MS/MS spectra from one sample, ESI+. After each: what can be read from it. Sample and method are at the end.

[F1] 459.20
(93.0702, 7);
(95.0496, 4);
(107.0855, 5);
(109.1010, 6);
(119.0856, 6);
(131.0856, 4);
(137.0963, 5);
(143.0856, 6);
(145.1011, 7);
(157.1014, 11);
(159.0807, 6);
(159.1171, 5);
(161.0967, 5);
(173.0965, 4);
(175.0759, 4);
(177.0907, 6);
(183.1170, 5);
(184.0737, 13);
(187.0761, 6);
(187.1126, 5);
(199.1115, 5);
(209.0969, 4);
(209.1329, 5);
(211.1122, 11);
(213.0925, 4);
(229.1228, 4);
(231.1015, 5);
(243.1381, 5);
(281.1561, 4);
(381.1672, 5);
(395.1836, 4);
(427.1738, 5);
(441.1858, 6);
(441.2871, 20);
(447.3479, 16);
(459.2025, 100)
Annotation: Small ions: 159.1171 C12H15+, 143.0856 C11H11+, 137.0963 C9H13O+, 131.0856 C10H11+, 119.0856 C9H11+, 109.1010 C8H13+, 107.0855 C8H11+, 95.0496 C6H7O+, 93.0702 C7H9+. RT 8.1 min.

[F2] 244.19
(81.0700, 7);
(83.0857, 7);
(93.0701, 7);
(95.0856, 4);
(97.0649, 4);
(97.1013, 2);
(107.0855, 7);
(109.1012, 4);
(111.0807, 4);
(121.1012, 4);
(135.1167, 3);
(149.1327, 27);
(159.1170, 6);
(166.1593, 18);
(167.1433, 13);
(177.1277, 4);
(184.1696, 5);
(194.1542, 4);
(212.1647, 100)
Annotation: Small ions: 167.1433 C11H19O+, 166.1593 C11H20N+, 83.0857 C6H11+, 81.0700 C6H9+. RT 8.2 min.

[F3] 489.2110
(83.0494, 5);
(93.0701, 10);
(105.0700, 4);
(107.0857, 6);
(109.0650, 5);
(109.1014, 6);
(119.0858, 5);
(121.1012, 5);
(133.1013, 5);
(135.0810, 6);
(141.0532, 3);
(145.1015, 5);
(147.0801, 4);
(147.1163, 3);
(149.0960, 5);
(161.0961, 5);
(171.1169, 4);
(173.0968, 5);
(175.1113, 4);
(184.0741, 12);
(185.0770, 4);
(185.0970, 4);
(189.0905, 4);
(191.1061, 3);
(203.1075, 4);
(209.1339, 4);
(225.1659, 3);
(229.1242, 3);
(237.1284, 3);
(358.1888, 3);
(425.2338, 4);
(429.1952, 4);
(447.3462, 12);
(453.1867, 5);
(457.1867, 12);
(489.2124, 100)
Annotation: Small ions: 171.1169 C13H15+, 149.0960 C10H13O+, 147.1163 C11H15+, 135.0810 C9H11O+, 133.1013 C10H13+, 121.1012 C9H13+, 119.0858 C9H11+, 109.1014 C8H13+, 109.0650 C7H9O+, 107.0857 C8H11+, 105.0700 C8H9+, 93.0701 C7H9+, 83.0494 C5H7O+. RT 8.5 min.

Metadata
Source given for the study: environmental samples
Instrument: Q Exactive
This injection: extract: PPL solid-phase extraction, methanol elution; latitude and longitude as deposited: 34.85 N, 121.41 W; material: seawater dissolved organic matter; method: C18 reverse phase, positive ESI, Q Exactive
Study: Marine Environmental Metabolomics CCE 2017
